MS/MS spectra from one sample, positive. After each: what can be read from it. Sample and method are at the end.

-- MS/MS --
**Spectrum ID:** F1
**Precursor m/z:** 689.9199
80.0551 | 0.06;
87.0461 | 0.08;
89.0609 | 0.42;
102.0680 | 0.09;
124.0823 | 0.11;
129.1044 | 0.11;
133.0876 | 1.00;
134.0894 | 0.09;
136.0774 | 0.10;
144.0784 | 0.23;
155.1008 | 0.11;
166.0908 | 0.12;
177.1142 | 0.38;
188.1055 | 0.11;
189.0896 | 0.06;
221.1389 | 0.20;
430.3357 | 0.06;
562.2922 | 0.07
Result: Fragments with one fitting formula: 89.0609 C4H9O2+. Formula: undetermined. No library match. Observed at 4.3 min.

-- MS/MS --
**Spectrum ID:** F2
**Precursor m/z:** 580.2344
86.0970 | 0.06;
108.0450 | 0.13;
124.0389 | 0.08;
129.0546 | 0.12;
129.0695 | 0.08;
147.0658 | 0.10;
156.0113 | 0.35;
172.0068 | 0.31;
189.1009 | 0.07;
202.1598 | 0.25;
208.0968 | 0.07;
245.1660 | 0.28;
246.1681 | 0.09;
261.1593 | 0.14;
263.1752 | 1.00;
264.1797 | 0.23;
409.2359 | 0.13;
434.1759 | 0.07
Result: Ion formula probably C27H38N3O9S+. Observed at 4.7 min.

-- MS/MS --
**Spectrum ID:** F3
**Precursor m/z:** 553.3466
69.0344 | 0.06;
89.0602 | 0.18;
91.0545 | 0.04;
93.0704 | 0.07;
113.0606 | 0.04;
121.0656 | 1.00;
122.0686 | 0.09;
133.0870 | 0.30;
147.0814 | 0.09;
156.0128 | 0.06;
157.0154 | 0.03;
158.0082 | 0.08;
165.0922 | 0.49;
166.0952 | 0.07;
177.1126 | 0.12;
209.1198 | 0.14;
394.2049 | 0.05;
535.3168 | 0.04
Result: Fragments with one fitting formula: 93.0704 C7H9+, 89.0602 C4H9O2+, 69.0344 C4H5O+. Formula: undetermined. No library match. Observed at 4.5 min.

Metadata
Organism or sample type: Homo sapiens
Mass spectrometer: maXis
Preparation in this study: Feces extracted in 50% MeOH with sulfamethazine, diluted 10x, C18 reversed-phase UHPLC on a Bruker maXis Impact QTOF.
Material: feces
Extract: 50% methanol
Method: C18 RP-UHPLC, Bruker maXis Impact
Clinical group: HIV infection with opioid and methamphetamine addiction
Treatment: with buffer
Study: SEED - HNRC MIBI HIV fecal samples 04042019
Keywords: CMI, SEED, HIV, fecal, Human
